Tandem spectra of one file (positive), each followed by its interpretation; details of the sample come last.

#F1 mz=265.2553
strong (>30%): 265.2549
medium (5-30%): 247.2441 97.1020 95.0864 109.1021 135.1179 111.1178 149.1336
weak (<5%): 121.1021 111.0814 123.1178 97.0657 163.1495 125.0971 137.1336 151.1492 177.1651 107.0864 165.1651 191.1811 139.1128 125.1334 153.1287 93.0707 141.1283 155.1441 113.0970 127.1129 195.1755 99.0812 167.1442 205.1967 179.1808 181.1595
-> Composition C18H33O+; not identified further. Class: Fatty Acyls. Eluted at 37.4 min.
Annotated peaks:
  93.0707 = C7H9+
  95.0864 = C7H11+
  97.0657 = C6H9O+
  97.1020 = C7H13+
  99.0812 = C6H11O+
  107.0864 = C8H11+
  109.1021 = C8H13+
  111.0814 = C7H11O+
  111.1178 = C8H15+
  113.0970 = C7H13O+
  121.1021 = C9H13+
  123.1178 = C9H15+
  125.0971 = C8H13O+
  125.1334 = C9H17+
  127.1129 = C8H15O+
  135.1179 = C10H15+
  137.1336 = C10H17+
  139.1128 = C9H15O+
  141.1283 = C9H17O+
  149.1336 = C11H17+
  151.1492 = C11H19+
  153.1287 = C10H17O+
  155.1441 = C10H19O+
  163.1495 = C12H19+
  165.1651 = C12H21+
  167.1442 = C11H19O+ loss of C7H14
  177.1651 = C13H21+ loss of C5H12O
  191.1811 = C14H23+ loss of C4H10O
  195.1755 = C13H23O+ loss of C5H10
  205.1967 = C15H25+ loss of C3H8O
  247.2441 = C18H31+ loss of H2O
  265.2549 = C18H33O+ precursor

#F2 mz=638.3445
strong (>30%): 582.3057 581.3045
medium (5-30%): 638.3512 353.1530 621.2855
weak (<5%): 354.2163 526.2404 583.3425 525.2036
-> Not annotated. Eluted at 38.7 min.

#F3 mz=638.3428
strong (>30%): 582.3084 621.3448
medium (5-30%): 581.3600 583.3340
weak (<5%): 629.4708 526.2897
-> Ion formula probably C33H54NO7P2+. Another ion of the same compound would help confirm this. Eluted at 39.8 min.

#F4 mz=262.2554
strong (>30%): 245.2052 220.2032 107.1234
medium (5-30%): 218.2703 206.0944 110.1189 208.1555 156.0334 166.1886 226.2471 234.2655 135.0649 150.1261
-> Ion formula probably C18H32N+. Another ion of the same compound would help confirm this. Some main peaks are unassigned, so the spectrum may be mixed. Eluted at 41.0 min.

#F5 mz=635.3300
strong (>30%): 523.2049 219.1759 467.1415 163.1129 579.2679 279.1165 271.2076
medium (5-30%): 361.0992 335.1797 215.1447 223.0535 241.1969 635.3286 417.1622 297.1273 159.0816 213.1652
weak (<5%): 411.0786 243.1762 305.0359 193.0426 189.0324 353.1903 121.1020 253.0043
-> Neutral losses: C4H8 to 579.2679. Small ions: 163.1129 C11H15O+. Eluted at 41.5 min.

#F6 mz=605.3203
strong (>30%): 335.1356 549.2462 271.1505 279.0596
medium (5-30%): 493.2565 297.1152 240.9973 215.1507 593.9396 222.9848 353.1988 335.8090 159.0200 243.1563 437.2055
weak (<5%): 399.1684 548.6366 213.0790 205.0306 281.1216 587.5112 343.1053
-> [M+H]+ of C33H50O6P2, probably Bis (2,4-di-tert-butylphenyl) pentaerythritol diphosphite, CC(C)(C)c1ccc(OP2OCC3(CO2)COP(Oc2ccc(C(C)(C)C)cc2C(C)(C)C)OC3)c(C(C)(C)C)c1. Class: Benzene and substituted derivatives. A better scan would help confirm this. Eluted at 41.8 min.
Candidates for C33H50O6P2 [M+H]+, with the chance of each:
  Bis (2,4-di-tert-butylphenyl) pentaerythritol diphosphite, CC(C)(C)c1ccc(OP2OCC3(CO2)COP(Oc2ccc(C(C)(C)C)cc2C(C)(C)C)OC3)c(C(C)(C)C)c1, p=0.73
  other, p=0.27
Annotated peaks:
  271.1505 = C21H19+
  437.2055 = C23H35O4P2+

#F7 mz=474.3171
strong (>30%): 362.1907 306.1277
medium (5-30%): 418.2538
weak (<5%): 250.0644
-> Ion formula probably C28H45NO3P+. Class: Benzene and substituted derivatives. Eluted at 42.0 min.
Candidates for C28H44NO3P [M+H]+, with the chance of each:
  CC(C)(C)c1ccc(OP(N)(=O)Oc2ccc(C(C)(C)C)cc2C(C)(C)C)c(C(C)(C)C)c1 (in silico), p=0.18
  other, p=0.82
Annotated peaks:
  306.1277 = C16H21NO3P+
  362.1907 = C20H29NO3P+
  418.2538 = C24H37NO3P+ loss of C4H8

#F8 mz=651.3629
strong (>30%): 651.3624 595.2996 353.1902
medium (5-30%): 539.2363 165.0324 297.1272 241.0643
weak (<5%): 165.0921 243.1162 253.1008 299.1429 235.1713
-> Ranked ion formulas (unconfirmed): C35H57O7P2+ 0.68. The first would be C35H56O7P2 as [M+H]+. Under C35H57O7P2+: assigned ions: 595.2996 C31H49O7P2+, 539.2363 C27H41O7P2+, 353.1902 C19H30O4P+, 297.1272 C15H22O4P+, 241.0643 C11H14O4P+, 165.0324 C5H10O4P+. Neutral losses: C4H8 to 595.2996. Eluted at 42.0 min.

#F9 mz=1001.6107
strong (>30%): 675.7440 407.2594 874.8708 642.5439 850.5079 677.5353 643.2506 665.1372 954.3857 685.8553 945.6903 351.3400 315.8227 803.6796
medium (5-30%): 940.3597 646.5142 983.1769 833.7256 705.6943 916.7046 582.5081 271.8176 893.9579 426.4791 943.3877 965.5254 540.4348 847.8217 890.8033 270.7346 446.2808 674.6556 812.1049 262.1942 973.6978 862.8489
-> Ion formula probably C52H89O18+. A better scan would help confirm this. Eluted at 42.7 min.

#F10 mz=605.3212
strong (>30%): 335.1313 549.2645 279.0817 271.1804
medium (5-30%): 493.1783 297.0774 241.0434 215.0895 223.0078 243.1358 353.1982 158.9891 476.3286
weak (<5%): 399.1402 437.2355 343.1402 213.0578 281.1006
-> Composition C33H51O6P2+; not identified further. A better scan would help confirm this. Eluted at 42.9 min.

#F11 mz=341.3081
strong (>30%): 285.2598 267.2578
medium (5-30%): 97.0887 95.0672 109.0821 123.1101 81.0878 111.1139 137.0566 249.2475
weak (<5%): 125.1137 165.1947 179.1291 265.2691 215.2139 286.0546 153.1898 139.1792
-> Ion formula probably C21H41O3+. Some main peaks are unassigned, so the spectrum may be mixed. Eluted at 43.0 min.

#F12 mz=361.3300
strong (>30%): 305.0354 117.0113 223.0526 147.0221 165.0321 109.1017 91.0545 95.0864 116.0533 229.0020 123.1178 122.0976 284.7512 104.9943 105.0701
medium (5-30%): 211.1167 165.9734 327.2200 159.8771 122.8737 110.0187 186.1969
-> Small ions: 123.1178 C9H15+, 122.0976 C8H12N+, 109.1017 C8H13+, 105.0701 C8H9+, 95.0864 C7H11+, 91.0545 C7H7+. Possible markers: 91.0545 (benzyl or tropylium). Eluted at 43.1 min.

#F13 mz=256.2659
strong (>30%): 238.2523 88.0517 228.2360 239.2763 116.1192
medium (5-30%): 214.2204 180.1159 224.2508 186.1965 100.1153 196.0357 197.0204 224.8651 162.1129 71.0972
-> Ion formula probably C16H34NO+. A better scan would help confirm this. Eluted at 43.2 min.

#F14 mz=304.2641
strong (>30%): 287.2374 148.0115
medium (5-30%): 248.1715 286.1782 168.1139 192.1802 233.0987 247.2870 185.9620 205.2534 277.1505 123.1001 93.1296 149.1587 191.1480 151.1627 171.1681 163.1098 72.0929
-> Neutral losses: NH3 to 287.2374. Eluted at 43.6 min.

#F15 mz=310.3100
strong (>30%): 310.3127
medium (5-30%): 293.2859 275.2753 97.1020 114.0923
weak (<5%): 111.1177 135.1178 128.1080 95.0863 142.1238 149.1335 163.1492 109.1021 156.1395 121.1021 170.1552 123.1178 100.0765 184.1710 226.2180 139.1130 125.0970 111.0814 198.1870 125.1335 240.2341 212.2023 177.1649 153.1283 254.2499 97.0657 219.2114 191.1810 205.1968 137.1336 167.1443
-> Small ions: 170.1552 C10H20NO+, 167.1443 C11H19O+, 156.1395 C9H18NO+, 142.1238 C8H16NO+, 139.1130 C9H15O+, 137.1336 C10H17+, 128.1080 C7H14NO+, 125.1335 C9H17+, 125.0970 C8H13O+, 123.1178 C9H15+, 114.0923 C6H12NO+, 111.1177 C8H15+, 111.0814 C7H11O+, 109.1021 C8H13+, 100.0765 C5H10NO+, 97.1020 C7H13+, 97.0657 C6H9O+, 95.0863 C7H11+. Eluted at 44.6 min.

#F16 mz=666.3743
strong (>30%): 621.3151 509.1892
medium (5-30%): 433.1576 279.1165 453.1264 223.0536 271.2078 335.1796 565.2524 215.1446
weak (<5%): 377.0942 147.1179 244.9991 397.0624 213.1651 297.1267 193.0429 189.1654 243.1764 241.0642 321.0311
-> Ranked ion formulas (unconfirmed): C35H58NO7P2+ 0.36. Neutral losses: C2H7N to 621.3151. Eluted at 44.6 min.

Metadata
Species: Mus musculus
Acquired on: LTQ Orbitrap Velos
Preparation in this study: Lipid extraction from about 2x10^5 dendritic cells; LC-MS in positive ion mode on an LTQ Orbitrap Velos.
Study design: Lipidomics of mouse dendritic cells infected with wild-type West Nile virus (NY strain), compared with mock-inoculated and untreated cells. Cells were sampled over a time course from 0 to 24 hours with two biological replicates per condition.
Material: dendritic cells
Treatment: West Nile virus wild type (WNV-NY)
Time: 24 h
Method: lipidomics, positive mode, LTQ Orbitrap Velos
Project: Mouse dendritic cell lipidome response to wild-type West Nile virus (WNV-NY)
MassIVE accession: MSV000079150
